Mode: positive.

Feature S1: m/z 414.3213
89.0597:137 97.0648:380[C6H9O+] 105.0699:157[C8H9+] 119.0855:342[C9H11+] 121.0648:189[C8H9O+] 133.0648:999[C9H9O+] 133.0856:85 165.0911:128[C10H13O2+] 247.1328:529 271.1538:279[C14H23O5+]
Call: Likely formula C23H40O5 ([M+NH4]+, ion C23H44NO5+). Class: Phenol ethers. RT 5.6 min.
Ranked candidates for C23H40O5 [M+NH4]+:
  nonoxynol 4, CCCCCCCCCc1ccc(OCCOCCOCCOCCO)cc1: 28%
  CCCCCCC(C)(C)c1ccc(OCCOCCOCCOCCO)cc1: 24%
  none of these: 48%

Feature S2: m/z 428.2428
83.0493:66[C5H7O+] 87.0443:115[C4H7O2+] 103.0390:64[C4H7O3+] 113.0598:141[C6H9O2+] 119.0857:462[C9H11+] 133.0648:999[C9H9O+] 135.0806:153[C9H11O+] 263.1284:276[C15H19O4+] 271.1544:71[C14H23O5+] 411.3078:436
Call: Likely formula C25H30O5 ([M+NH4]+, ion C25H34NO5+). RT 5.6 min.

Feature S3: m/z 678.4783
85.1013:206[C6H13+] 87.0441:212[C4H7O2+] 89.0598:999[C4H9O2+] 121.0648:198[C8H9O+] 133.0859:662[C6H13O3+] 147.0805:122[C10H11O+] 165.0912:111[C10H13O2+] 177.1122:186[C8H17O4+] 247.2055:284[C17H27O+] 291.2316:381[C19H31O2+]
Call: [M+NH4]+ of C35H64O11; a weak lead is CCCCCCCCCc1ccc(OCCOCCOCCOCCOCCOCCOCCOCCOCCOCCO)cc1 or something close to it. Class: Phenol ethers. RT 5.6 min.
Ranked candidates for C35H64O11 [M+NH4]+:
  CCCCCCCCCc1ccc(OCCOCCOCCOCCOCCOCCOCCOCCOCCOCCO)cc1: 18%
  CCCCCCC(C)(C)c1ccc(OCCOCCOCCOCCOCCOCCOCCOCCOCCOCCO)cc1: 14%
  CC(C)CC(C)CC(C)c1ccc(OCCOCCOCCOCCOCCOCCOCCOCCOCCOCCO)cc1: 6%
  none of these: 62%

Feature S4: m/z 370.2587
153.0547:29 155.0813:40 181.0500:41[C9H9O4+] 191.1067:30 209.1172:666[C12H17O3+] 220.0792:155 237.1122:999 269.1380:448[C14H21O5+] 293.1743:287[C17H25O4+] 325.2008:602[C18H29O5+]
Call: Ion formula C20H36NO5+; adduct and structure open. A better scan would help confirm this. RT 4.9 min.
Ranked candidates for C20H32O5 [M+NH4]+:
  PGI2, CCCCCC(O)C=CC1C(O)CC2OC(=CCCCC(=O)O)CC21: 14%
  Prostaglandin E2, CCCCCC(O)C=CC1C(O)CC(=O)C1CC=CCCCC(=O)O: 9%
  CC(C)(C)OC(=O)OC12CC3CC(C1)CC(C(=O)OC(C)(C)C)(C3)C2: 3%
  none of these: 74%

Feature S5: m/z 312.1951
164.1070:454[C10H14NO+] 240.1017:32[C15H14NO2+] 268.1330:74[C17H18NO2+] 269.1407:141[C17H19NO2+•] 270.1485:50[C17H20NO2+] 271.1563:34 284.1644:74[C18H22NO2+] 296.1640:30[C19H22NO2+] 297.1718:72[C19H23NO2+•] 312.1952:999[C20H26NO2+ (precursor)]
Call: [M+H]+ of C20H25NO2; a weak lead is CC1=CC(=O)C(C(C)C)=CC1=Nc1cc(C(C)C)c(O)cc1C or something close to it. RT 5.5 min.
Ranked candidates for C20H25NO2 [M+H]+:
  CC1=CC(=O)C(C(C)C)=CC1=Nc1cc(C(C)C)c(O)cc1C: 41%
  none of these: 59%

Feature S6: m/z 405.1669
83.0493:269[C5H7O+] 133.0648:999[C9H9O+] 151.0753:11 233.1174:469[C14H17O3+] 255.0997:11 405.1671:447[C23H26NaO5+ (precursor)]
Call: Best ion formula, uncertain: C23H26NaO5+. A better scan would help confirm this. RT 5.6 min.
Ranked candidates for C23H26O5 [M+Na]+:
  COc1ccc(C2CC(=O)c3c(OC)cc(OC)c(CC=C(C)C)c3O2)cc1: 13%
  none of these: 87%

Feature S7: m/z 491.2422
177.0911:185[C11H13O2+] 239.0703:108[C15H11O3+] 257.0807:999[C15H13O4+] 299.0914:27 299.1270:225[C18H19O4+] 341.1389:62[C20H21O5+] 449.2318:13 491.2412:23[C30H35O6+ (precursor)]
Call: Likely formula C30H34O6 ([M+H]+, ion C30H35O6+). RT 5.2 min.

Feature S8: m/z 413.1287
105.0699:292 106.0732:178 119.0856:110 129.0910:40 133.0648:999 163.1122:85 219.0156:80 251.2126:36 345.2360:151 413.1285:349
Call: Low-mass fragments fit 163.1122 C11H15O+, 119.0856 C9H11+, 105.0699 C8H9+. RT 5.7 min.

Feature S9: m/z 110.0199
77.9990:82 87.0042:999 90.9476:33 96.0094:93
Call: Probably not a sample metabolite as such: magnesium adduct ion, MgC2H4N3O+. RT 4.9 min.

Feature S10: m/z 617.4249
80.0545:77 87.0442:346[C4H7O2+] 89.0598:999[C4H9O2+] 102.0678:88 115.0754:141[C6H11O2+] 117.0910:247[C6H13O2+] 133.0859:688[C6H13O3+] 177.1123:228[C8H17O4+] 199.1258:95 221.1387:128[C10H21O5+]
Call: [M+H]+ of C33H60O10; a weak lead is Nonoxynol-9, CCCCCCCCCc1ccc(OCCOCCOCCOCCOCCOCCOCCOCCOCCO)cc1 or something close to it. This ion alone may not settle the call. RT 5.7 min.

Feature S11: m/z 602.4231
87.0442:306[C4H7O2+] 89.0598:999 99.0805:100[C6H11O+] 115.0754:197[C6H11O2+] 117.0910:303[C6H13O2+] 133.0859:714 175.1329:110[C9H19O3+] 177.1122:276 199.1254:57 221.1385:110
Call: Best ion formula, uncertain: C32H60NO9+. This ion alone may not settle the call. RT 5.5 min.

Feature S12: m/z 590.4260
85.1013:182[C6H13+] 87.0442:136[C4H7O2+] 89.0598:999 121.0649:266[C8H9O+] 133.0860:719 165.0912:184[C10H13O2+] 177.1124:174 247.2057:234[C17H27O+] 291.2317:443[C19H31O2+] 573.4012:170[C31H57O9+]
Call: [M+NH4]+ of C31H56O9; a weak lead is CCCCCCCCCc1ccc(OCCOCCOCCOCCOCCOCCOCCOCCO)cc1 or something close to it. Class: Phenol ethers. RT 5.6 min.
Ranked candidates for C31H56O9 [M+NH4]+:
  CCCCCCCCCc1ccc(OCCOCCOCCOCCOCCOCCOCCOCCO)cc1: 30%
  CCCCCCC(C)(C)c1ccc(OCCOCCOCCOCCOCCOCCOCCOCCO)cc1: 20%
  none of these: 50%

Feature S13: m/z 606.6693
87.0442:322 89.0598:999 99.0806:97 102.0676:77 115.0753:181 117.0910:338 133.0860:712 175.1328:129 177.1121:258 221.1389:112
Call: Low-mass fragments fit 133.0860 C6H13O3+, 117.0910 C6H13O2+, 99.0806 C6H11O+, 89.0598 C4H9O2+, 87.0442 C4H7O2+. RT 5.7 min.

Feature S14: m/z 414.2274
89.0598:111 97.0649:337[C6H9O+] 105.0700:802[C8H9+] 119.0856:350[C9H11+] 121.0648:145[C8H9O+] 133.0648:999[C9H9O+] 165.0912:97[C10H13O2+] 221.0123:326 247.1329:555[C15H19O3+] 271.1539:219[C14H23O5+]
Call: Likely formula C24H28O5 ([M+NH4]+, ion C24H32NO5+). RT 5.7 min.

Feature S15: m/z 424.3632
89.0598:913 107.0698:37 133.0859:712 151.0963:54[C6H15O4+] 177.1123:127 195.1228:24 239.1490:999[C10H23O6+] 355.2163:64 373.2263:23 407.3358:21
Call: Likely Laureth-5, CCCCCCCCCCCCOCCOCCOCCOCCOCCO or a close isomer (C22H46O6, [M+NH4]+). Class: Organooxygen compounds. RT 5.7 min.
Ranked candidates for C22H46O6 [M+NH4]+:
  Laureth-5, CCCCCCCCCCCCOCCOCCOCCOCCOCCO: 48%
  CCCCCCCCCCC(C)OCCOCCOCCOCCOCCO: 17%
  CCCCCCCCCC(CC)OCCOCCOCCOCCOCCO: 9%
  CCCCCCCC(CCCC)OCCOCCOCCOCCOCCO: 4%
  none of these: 22%

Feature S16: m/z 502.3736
85.1013:226[C6H13+] 89.0598:999 121.0648:595[C8H9O+] 133.0859:726 165.0912:498[C10H13O2+] 177.1124:210 247.2057:262[C17H27O+] 291.2316:452 359.2066:566[C18H31O7+] 485.3475:315[C27H49O7+]
Call: [M+NH4]+ of C27H48O7; a weak lead is CCCCCCCCCc1ccc(OCCOCCOCCOCCOCCOCCO)cc1 or something close to it. Class: Benzene and substituted derivatives. RT 5.6 min.
Ranked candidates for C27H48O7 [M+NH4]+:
  CCCCCCC(C)(C)c1ccc(OCCOCCOCCOCCOCCOCCO)cc1: 21%
  CCCCCCCCCc1ccc(OCCOCCOCCOCCOCCOCCO)cc1: 14%
  none of these: 65%

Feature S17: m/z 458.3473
85.1013:210[C6H13+] 89.0598:883 119.0856:749[C9H11+] 121.0648:842[C8H9O+] 133.0860:725 165.0911:496[C10H13O2+] 209.1174:228[C12H17O3+] 291.2315:279 315.1800:999[C16H27O6+] 441.3216:360[C25H45O6+]
Call: [M+NH4]+ of C25H44O6; a weak lead is CCCCCCCCCc1ccc(OCCOCCOCCOCCOCCO)cc1 or something close to it. Class: Benzene and substituted derivatives. RT 5.6 min.
Ranked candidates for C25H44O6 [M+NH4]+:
  CCCCCCC(C)(C)c1ccc(OCCOCCOCCOCCOCCO)cc1: 28%
  CCCCCCCCCc1ccc(OCCOCCOCCOCCOCCO)cc1: 14%
  none of these: 58%

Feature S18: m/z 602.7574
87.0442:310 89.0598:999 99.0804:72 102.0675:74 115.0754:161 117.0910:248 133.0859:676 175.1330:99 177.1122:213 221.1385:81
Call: Low-mass fragments fit 133.0859 C6H13O3+, 117.0910 C6H13O2+, 115.0754 C6H11O2+, 99.0804 C6H11O+, 89.0598 C4H9O2+, 87.0442 C4H7O2+. RT 5.5 min.

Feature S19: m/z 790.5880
87.0441:59[C4H7O2+] 97.0648:47[C6H9O+] 99.0804:94[C6H11O+] 101.0962:63[C6H13O+] 115.0753:284[C6H11O2+] 117.0910:999[C6H13O2+] 157.1226:41[C9H17O2+] 175.1329:435[C9H19O3+] 233.1745:138[C12H25O4+] 447.3483:51
Call: [M+NH4]+ of C39H80O14, probably CC(O)COC(C)COC(C)COC(C)COC(C)COC(C)COC(C)COC(C)COC(C)COC(C)COC(C)COC(C)COC(C)CO. Class: Organooxygen compounds. RT 5.1 min.
Ranked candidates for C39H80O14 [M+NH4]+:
  CC(O)COC(C)COC(C)COC(C)COC(C)COC(C)COC(C)COC(C)COC(C)COC(C)COC(C)COC(C)COC(C)CO: 76%
  none of these: 24%

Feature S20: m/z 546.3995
85.1013:223[C6H13+] 89.0598:999 121.0648:381[C8H9O+] 133.0860:720 165.0911:281[C10H13O2+] 177.1124:191 247.2058:295[C17H27O+] 291.2318:382[C19H31O2+] 403.2331:196[C20H35O8+] 529.3734:204[C29H53O8+]
Call: [M+NH4]+ of C29H52O8; a weak lead is CCCCCCCCCc1ccc(OCCOCCOCCOCCOCCOCCOCCO)cc1 or something close to it. Class: Benzene and substituted derivatives. RT 5.6 min.
Ranked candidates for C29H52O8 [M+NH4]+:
  CCCCCCCCCc1ccc(OCCOCCOCCOCCOCCOCCOCCO)cc1: 22%
  CCCCCCC(C)(C)c1ccc(OCCOCCOCCOCCOCCOCCOCCO)cc1: 18%
  none of these: 60%

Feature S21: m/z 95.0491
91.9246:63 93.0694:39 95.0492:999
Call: Ion formula C6H7O+; adduct and structure open. Possibly formed in the source. RT 5.5 min.

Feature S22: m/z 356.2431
81.0702:46[C6H9+] 123.1169:56[C9H15+] 206.0637:59 209.1174:692[C12H17O3+] 237.1119:999 269.1378:338[C14H21O5+] 293.1751:185[C17H25O4+] 303.2322:194 321.2414:137 325.2017:487[C18H29O5+]
Call: Likely formula C19H30O5 ([M+NH4]+, ion C19H34NO5+). A better scan would help confirm this. RT 4.9 min.

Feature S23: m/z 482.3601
86.0965:91[C5H12N+] 104.1070:999[C5H14NO+] 124.9998:56[C2H6O4P+] 184.0734:123[C5H15NO4P+] 482.3607:213[C24H53NO6P+ (precursor)]
Call: Likely the lipid LPC O-16:0 (C24H52NO6P, [M+H]+). RT 5.1 min.

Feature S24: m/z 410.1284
105.0699:999[C8H9+] 133.1011:29 153.0465:55[C9H10Cl+] 181.0415:57[C10H10ClO+] 217.0182:474[C10H11Cl2O+] 242.0133:39 243.0211:35 260.0237:76[C11H12Cl2NO2+] 356.1412:116[C21H23ClNO2+] 410.1284:996[C21H26Cl2NO3+ (precursor)]
Call: Likely formula C21H25Cl2NO3 ([M+H]+, ion C21H26Cl2NO3+). RT 5.7 min.

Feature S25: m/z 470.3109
83.0493:115[C5H7O+] 107.0491:96[C7H7O+] 163.1118:130[C11H15O+] 175.0965:999[C8H15O4+] 219.1745:172[C15H23O+] 267.1225:326[C14H19O5+] 323.1489:595 323.1856:191[C18H27O5+] 341.1598:127[C17H25O7+] 379.2113:341
Call: Likely formula C25H40O7 ([M+NH4]+, ion C25H44NO7+). RT 5.0 min.
Ranked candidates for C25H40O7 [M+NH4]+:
  CCC(=O)OCC(CO)(CO)COC(=O)CCc1cc(C(C)(C)C)c(O)c(C(C)(C)C)c1 (in silico): 20%
  none of these: 80%

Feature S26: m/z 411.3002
87.0918:12 163.1118:999[C11H15O+] 192.1382:156[C12H18NO+] 206.1540:261[C13H20NO+] 220.1697:54[C14H22NO+] 249.1960:172[C15H25N2O+] 411.3012:47[C26H39N2O2+ (precursor)]
Call: [M+H]+ of C26H38N2O2; a weak lead is Cc1cc(CN2CCCN(Cc3cc(C)cc(C(C)C)c3O)C2)c(O)c(C(C)C)c1 or something close to it. RT 4.9 min.
Ranked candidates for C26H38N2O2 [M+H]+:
  Cc1cc(CN2CCCN(Cc3cc(C)cc(C(C)C)c3O)C2)c(O)c(C(C)C)c1: 34%
  CC(C)(C)c1ccc(O)c(CN2CCCN(Cc3cc(C(C)(C)C)ccc3O)C2)c1: 17%
  Cc1c(C)c(CN2CCCN(Cc3c(C)c(C)c(O)c(C)c3C)C2)c(C)c(C)c1O: 7%
  Cc1cc(CN2CCCN(Cc3cc(C)c(O)c(C(C)C)c3)C2)cc(C(C)C)c1O: 5%
  none of these: 37%

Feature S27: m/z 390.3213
81.0701:209[C6H9+] 83.0857:113[C6H11+] 95.0856:251[C7H11+] 97.1012:114[C7H13+] 109.1012:120[C8H13+] 155.1431:201[C10H19O+] 245.2265:114[C18H29+] 263.2370:111[C18H31O+] 299.2577:142[C18H35O3+] 355.2846:999[C21H39O4+]
Call: Likely the lipid MG 18:1;O (C21H40O5, [M+NH4]+). RT 5.5 min.

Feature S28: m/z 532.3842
89.0598:999 121.0649:373[C8H9O+] 133.0860:704 147.0805:103[C10H11O+] 165.0912:322[C10H13O2+] 177.1120:155 233.1901:266[C16H25O+] 277.2160:393[C18H29O2+] 403.2328:290[C20H35O8+] 515.3573:258[C28H51O8+]
Call: [M+NH4]+ of C28H50O8, probably CC(C)(C)CC(C)(C)c1ccc(OCCOCCOCCOCCOCCOCCOCCO)cc1. Class: Benzene and substituted derivatives. RT 5.2 min.
Ranked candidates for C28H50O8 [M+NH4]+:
  CC(C)(C)CC(C)(C)c1ccc(OCCOCCOCCOCCOCCOCCOCCO)cc1: 78%
  none of these: 22%

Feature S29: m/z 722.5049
85.1013:182[C6H13+] 87.0442:250[C4H7O2+] 89.0598:999[C4H9O2+] 121.0647:175[C8H9O+] 133.0860:684[C6H13O3+] 147.0805:123[C10H11O+] 165.0909:96[C10H13O2+] 177.1123:157[C8H17O4+] 247.2054:239[C17H27O+] 291.2317:296[C19H31O2+]
Call: [M+NH4]+ of C37H68O12; a weak lead is CCCCCCCCCc1ccc(OCCOCCOCCOCCOCCOCCOCCOCCOCCOCCOCCO)cc1 or something close to it. Class: Phenol ethers. RT 5.5 min.
Ranked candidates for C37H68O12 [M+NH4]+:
  CCCCCCCCCc1ccc(OCCOCCOCCOCCOCCOCCOCCOCCOCCOCCOCCO)cc1: 37%
  CCCCCCC(C)(C)c1ccc(OCCOCCOCCOCCOCCOCCOCCOCCOCCOCCOCCO)cc1: 11%
  CCC(C)CCC(CC)c1ccc(OCCOCCOCCOCCOCCOCCOCCOCCOCCOCCOCCO)cc1: 6%
  none of these: 46%

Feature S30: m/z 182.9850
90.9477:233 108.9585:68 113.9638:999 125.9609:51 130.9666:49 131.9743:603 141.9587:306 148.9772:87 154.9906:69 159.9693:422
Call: Probably not a sample metabolite as such: iron adduct ion, FeC5H7N2O2+. RT 5.4 min.

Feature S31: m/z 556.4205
81.0701:76[C6H9+] 84.0809:53[C5H10N+] 101.0231:29 102.0914:200[C5H12NO+] 123.1168:192[C9H15+] 145.0495:142[C6H9O4+] 255.2318:466[C16H31O2+] 312.2892:999[C19H38NO2+] 338.3057:35 556.4217:479[C31H58NO7+ (precursor)]
Call: Likely formula C31H57NO7 ([M+H]+, ion C31H58NO7+). RT 5.3 min.
Ranked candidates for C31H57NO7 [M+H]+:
  CCCCCCCCCCCCCC(=O)OCCN1C(C)(C)CC(OC(=O)CCC(=O)OCCO)CC1(C)C (in silico): 18%
  none of these: 82%

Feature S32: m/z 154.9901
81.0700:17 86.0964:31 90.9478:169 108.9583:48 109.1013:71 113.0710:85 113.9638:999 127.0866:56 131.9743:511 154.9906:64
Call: Likely inorganic or metal-containing ion. RT 4.8 min.

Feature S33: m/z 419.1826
79.0544:24[C6H7+] 97.0648:151[C6H9O+] 133.0649:554[C9H9O+] 247.1330:223[C15H19O3+] 269.1142:82[C15H18NaO3+] 271.8294:15 287.1275:20 355.2177:21 377.1738:16 419.1831:999[C24H28NaO5+ (precursor)]
Call: Best ion formula, uncertain: C24H28NaO5+. RT 5.7 min.

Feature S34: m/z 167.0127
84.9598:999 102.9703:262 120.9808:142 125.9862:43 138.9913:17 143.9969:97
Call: Likely inorganic or metal-containing ion. RT 5.3 min.

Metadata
Organism or sample type: Homo sapiens
Instrument: Q Exactive
Study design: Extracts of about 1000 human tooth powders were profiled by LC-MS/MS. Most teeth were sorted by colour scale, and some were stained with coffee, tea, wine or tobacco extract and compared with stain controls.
Extract: methanol-water (1:1)
Clinical group: no disease reported
Method: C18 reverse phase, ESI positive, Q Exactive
Material: tooth powder
Title: phase2 1000 teeth
Keywords: Teeth, Stains
MassIVE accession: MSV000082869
